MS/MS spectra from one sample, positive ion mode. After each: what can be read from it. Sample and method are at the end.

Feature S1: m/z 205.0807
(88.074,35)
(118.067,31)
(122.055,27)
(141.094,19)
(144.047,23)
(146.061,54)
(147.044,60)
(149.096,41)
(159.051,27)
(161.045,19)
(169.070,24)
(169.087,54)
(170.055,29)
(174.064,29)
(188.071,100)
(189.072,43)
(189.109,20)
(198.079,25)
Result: No confident match or formula. RT = 1.0 min

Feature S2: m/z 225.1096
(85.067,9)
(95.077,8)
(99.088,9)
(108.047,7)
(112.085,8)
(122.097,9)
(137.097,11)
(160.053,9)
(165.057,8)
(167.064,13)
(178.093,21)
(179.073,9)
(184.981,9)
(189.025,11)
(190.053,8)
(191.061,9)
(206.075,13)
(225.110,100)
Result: Low-mass fragments fit 122.097 C8H12N+. RT = 0.6 min

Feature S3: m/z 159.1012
(81.070,2)
(95.086,5) C7H11+ (CH2O2 + H2O lost)
(97.065,37) C6H9O+ (C2H6O2 lost)
(98.071,2)
(99.081,18) C6H11O+ (C2H4O2 lost)
(99.971,4)
(106.989,3)
(110.011,2)
(113.099,6)
(115.967,2)
(123.081,5) C8H11O+ (2 H2O lost)
(125.006,7)
(140.087,4)
(141.064,3)
(141.091,100) C8H13O2+ (H2O lost)
(151.030,2)
(159.099,16)
Result: Ion C8H15O3+, likely [M+H]+ of C8H14O3; structure open. This scan alone may not settle the call. RT = 1.0 min

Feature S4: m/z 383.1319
(130.049,8)
(137.064,7)
(177.081,9)
(181.097,7)
(183.101,45) C10H15O3+
(195.100,11) C11H15O3+
(203.073,8)
(223.096,100) C12H15O4+
(225.115,16)
(226.973,7)
(234.144,8)
(270.104,8)
(291.016,7)
(306.049,8)
(326.085,8)
(353.058,10)
(373.166,8)
(383.131,68) C16H24NaO9+ (precursor)
Result: Ion formula probably C16H24NaO9+. This scan alone may not settle the call. RT = 1.4 min.
Candidates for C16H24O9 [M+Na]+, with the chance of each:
Deoxyloganic acid (Not validated), CC1CCC2C(C(=O)O)=COC(OC3OC(CO)C(O)C(O)C3O)C12 (0.10)
other (0.90)

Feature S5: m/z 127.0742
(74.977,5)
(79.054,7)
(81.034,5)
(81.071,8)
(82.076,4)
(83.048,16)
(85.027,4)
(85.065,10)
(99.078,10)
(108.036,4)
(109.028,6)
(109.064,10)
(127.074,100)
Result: Precursor loses H2O to 109.064, CO to 99.078, C2H2O to 85.065, C3H6 to 85.027. Low-mass fragments fit 85.065 C5H9O+, 81.034 C5H5O+, 79.054 C6H7+. RT = 0.6 min

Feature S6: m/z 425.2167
(134.028,4)
(201.053,3)
(205.085,4)
(223.094,82) C10H13N3O3+•
(224.098,11)
(225.110,100) C10H15N3O3+•
(226.117,10)
(227.088,4)
(227.115,5)
(241.088,3)
(259.086,3)
(263.124,3)
(280.149,3)
(303.067,4)
(313.178,3)
(336.144,4)
(337.178,3)
(344.676,3)
Result: Ion formula probably C23H29N4O4+. This scan alone may not settle the call. RT = 1.3 min

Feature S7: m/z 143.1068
(81.072,2)
(83.050,5) C5H7O+ (C3H8O lost)
(83.086,10)
(85.065,23) C5H9O+ (C3H6O lost)
(92.067,2)
(97.065,4) C6H9O+ (C2H6O lost)
(97.101,14) C7H13+ (CH2O2 lost)
(98.066,2)
(107.085,18) C8H11+ (2 H2O lost)
(111.046,2)
(115.111,2)
(120.042,2)
(125.018,2)
(125.096,55) C8H13O+ (H2O lost)
(126.099,4)
(127.070,2)
(131.037,4)
(143.107,100) C8H15O2+ (precursor)
Result: Ion C8H15O2+, likely [M+H]+ of C8H14O2; structure open. This scan alone may not settle the call. RT = 0.8 min.
Candidates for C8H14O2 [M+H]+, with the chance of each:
CCCC1CCCC(=O)O1 (0.28)
gamma-Octanolactone, CCCCC1CCC(=O)O1 (0.09)
4-butyloxolan-2-one, CCCCC1COC(=O)C1 (0.06)
other (0.57)

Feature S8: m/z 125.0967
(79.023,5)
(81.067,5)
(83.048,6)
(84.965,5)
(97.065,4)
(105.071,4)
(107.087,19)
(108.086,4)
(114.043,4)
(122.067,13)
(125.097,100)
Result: Ion formula probably C8H13O+. This scan alone may not settle the call. RT = 0.8 min

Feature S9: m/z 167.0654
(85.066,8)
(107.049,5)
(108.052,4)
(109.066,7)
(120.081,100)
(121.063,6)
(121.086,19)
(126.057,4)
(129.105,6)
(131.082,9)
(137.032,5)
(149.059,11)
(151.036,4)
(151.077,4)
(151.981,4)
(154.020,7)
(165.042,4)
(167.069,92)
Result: Low-mass fragments fit 120.081 C8H10N+. Often a marker: 120.081 (phenylalanine immonium); isomers are possible. RT = 0.6 min

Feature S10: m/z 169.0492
(81.033,1) C5H5O+ (C3H4O3 lost)
(88.942,1)
(93.034,1) C6H5O+ (C2H4O3 lost)
(109.028,8) C6H5O2+ (C2H4O2 lost)
(111.009,3)
(123.045,1) C7H7O2+ (CH2O2 lost)
(123.076,2)
(124.043,1)
(126.032,12)
(130.024,1)
(140.042,2)
(141.054,28) C7H9O3+ (CO lost)
(142.057,2)
(145.037,1)
(146.050,1)
(151.074,4)
(154.025,2)
(169.050,100) C8H9O4+ (precursor)
Result: Tentatively 2,6-Dimethoxyquinone, COC1=CC(=O)C=C(OC)C1=O (C8H8O4, [M+H]+). Class: Organooxygen compounds. This scan alone may not settle the call. RT = 1.5 min.
Candidates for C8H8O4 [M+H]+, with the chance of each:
2,6-Dimethoxyquinone, COC1=CC(=O)C=C(OC)C1=O (0.68)
2,5-Dimethoxy-1,4-benzoquinone, COC1=CC(=O)C(OC)=CC1=O (0.07)
3,5-dimethoxycyclohexa-3,5-diene-1,2-dione, COC1=CC(=O)C(=O)C(OC)=C1 (0.03)
4,5-dimethoxycyclohexa-3,5-diene-1,2-dione, COC1=CC(=O)C(=O)C=C1OC (0.03)
other (0.19)

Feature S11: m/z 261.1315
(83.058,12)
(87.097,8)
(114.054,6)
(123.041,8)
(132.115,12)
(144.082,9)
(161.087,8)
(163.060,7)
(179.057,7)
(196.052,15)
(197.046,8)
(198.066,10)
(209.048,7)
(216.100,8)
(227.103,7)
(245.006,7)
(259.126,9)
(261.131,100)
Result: Ion formula probably C10H22NaO6+. This ion alone may not settle the call. RT = 0.6 min

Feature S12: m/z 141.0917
(81.022,7)
(81.072,7)
(90.944,7)
(95.048,8) C6H7O+ (C2H6O lost)
(95.085,14) C7H11+ (CH2O2 lost)
(97.065,100) C6H9O+ (C2H4O lost)
(99.082,6)
(104.013,7)
(109.029,7)
(113.050,11)
(118.027,10)
(122.028,7)
(123.085,10)
(124.041,5)
(136.957,6)
(141.093,25)
Result: Composition C8H13O2+; not identified further. This scan alone may not settle the call. RT = 0.6 min

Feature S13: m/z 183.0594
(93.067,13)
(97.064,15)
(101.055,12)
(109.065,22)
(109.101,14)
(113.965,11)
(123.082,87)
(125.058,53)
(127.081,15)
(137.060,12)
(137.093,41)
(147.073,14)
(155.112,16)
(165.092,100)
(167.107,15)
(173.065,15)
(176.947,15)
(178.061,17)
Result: Low-mass fragments fit 109.065 C7H9O+. RT = 1.5 min

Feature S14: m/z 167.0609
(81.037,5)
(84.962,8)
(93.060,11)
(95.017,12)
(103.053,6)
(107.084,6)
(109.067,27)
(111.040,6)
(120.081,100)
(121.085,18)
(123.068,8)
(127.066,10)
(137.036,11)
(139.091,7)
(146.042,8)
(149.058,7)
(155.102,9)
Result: Precursor loses C2H2O3 to 93.060. Low-mass fragments fit 103.053 C8H7+. RT = 0.6 min

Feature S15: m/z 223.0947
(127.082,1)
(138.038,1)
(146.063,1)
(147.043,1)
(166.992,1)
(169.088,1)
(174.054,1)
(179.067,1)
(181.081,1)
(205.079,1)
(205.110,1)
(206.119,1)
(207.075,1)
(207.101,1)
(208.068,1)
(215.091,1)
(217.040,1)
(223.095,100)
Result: Ion formula probably C10H16NaO4+. This scan alone may not settle the call. RT = 1.4 min

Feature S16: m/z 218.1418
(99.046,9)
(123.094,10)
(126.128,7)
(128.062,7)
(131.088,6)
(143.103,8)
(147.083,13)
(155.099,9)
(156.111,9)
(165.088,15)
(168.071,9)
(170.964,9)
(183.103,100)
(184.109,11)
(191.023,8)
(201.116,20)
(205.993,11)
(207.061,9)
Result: Precursor loses H2O + NH3 to 183.103. Low-mass fragments fit 126.128 C8H16N+. RT = 1.3 min

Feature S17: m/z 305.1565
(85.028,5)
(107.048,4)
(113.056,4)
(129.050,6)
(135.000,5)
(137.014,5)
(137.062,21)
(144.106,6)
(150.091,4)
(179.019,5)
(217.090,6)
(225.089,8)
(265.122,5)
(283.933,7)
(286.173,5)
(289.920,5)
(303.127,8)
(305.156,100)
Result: Composition C12H26NaO7+; not identified further. This ion alone may not settle the call. RT = 1.4 min

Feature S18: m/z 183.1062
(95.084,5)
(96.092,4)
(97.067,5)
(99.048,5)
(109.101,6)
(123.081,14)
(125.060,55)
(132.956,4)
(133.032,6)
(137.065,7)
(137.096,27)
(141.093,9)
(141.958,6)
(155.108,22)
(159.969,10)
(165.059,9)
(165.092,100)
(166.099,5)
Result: Low-mass fragments fit 109.101 C8H13+. RT = 1.3 min

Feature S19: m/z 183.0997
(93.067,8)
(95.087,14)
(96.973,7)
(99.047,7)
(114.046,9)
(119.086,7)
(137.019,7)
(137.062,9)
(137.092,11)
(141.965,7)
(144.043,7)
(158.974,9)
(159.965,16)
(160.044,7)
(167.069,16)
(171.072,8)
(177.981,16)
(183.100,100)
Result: Reads as inorganic or metal-containing ion. This scan alone may not settle the call. RT = 0.7 min

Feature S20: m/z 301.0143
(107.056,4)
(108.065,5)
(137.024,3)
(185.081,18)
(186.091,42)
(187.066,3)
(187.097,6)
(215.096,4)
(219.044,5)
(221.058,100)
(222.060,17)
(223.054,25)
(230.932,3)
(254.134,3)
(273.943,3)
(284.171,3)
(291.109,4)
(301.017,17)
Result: Precursor loses SO3 to 221.058. RT = 0.7 min

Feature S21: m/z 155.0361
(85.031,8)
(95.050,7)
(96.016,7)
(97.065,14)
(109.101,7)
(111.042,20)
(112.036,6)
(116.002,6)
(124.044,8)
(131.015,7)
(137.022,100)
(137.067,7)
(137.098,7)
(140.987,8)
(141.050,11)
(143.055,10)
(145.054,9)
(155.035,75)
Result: No confident match or formula. RT = 0.6 min

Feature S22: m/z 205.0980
(81.030,5)
(81.072,14)
(117.069,5) C9H9+ (C2H4N2O2 lost)
(141.101,9)
(143.071,12)
(144.076,6)
(144.097,9)
(146.056,11)
(153.033,6)
(169.088,9)
(173.060,9)
(178.041,6)
(186.102,6)
(187.075,6)
(187.095,6)
(188.071,100) C11H10NO2+ (NH3 lost)
(189.078,6)
(205.096,12) C11H13N2O2+ (precursor)
Result: Ion C11H13N2O2+, likely [M+H]+ of C11H12N2O2; structure open. This scan alone may not settle the call. RT = 0.8 min.
Candidates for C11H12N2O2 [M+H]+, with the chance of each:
2-(1H-indol-3-ylmethylamino)acetic acid, O=C(O)CNCc1c[nH]c2ccccc12 (0.13)
Tryptophan, NC(Cc1c[nH]c2ccccc12)C(=O)O (0.07)
other (0.80)

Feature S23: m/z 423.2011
(183.035,4)
(185.071,4)
(223.094,100) C10H16NaO4+
(224.099,6)
(225.112,63) C12H17O4+
(226.118,11)
(239.084,7)
(241.079,5)
(243.079,5)
(261.056,5)
(275.087,4)
(309.032,4)
(323.107,4)
(331.021,5)
(335.168,6) C13H28NaO8+ (C7H4 lost)
(341.107,5)
(353.003,4)
(405.129,5)
Result: Ion formula probably C20H32NaO8+. This scan alone may not settle the call. RT = 1.2 min

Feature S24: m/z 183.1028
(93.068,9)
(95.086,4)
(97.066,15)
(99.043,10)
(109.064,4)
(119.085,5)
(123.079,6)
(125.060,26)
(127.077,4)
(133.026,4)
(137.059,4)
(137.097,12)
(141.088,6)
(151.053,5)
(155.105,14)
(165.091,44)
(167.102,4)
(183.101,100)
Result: Precursor loses H2O to 165.091, CH2O2 to 137.097. Low-mass fragments fit 165.091 C10H13O2+, 125.060 C7H9O2+, 119.085 C9H11+. RT = 1.3 min

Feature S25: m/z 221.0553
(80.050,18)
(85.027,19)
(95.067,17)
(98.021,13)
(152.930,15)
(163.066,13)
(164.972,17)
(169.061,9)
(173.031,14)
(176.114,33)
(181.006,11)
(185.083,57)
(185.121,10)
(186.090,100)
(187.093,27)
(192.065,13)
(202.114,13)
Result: Low-mass fragments fit 80.050 C5H6N+. RT = 0.6 min
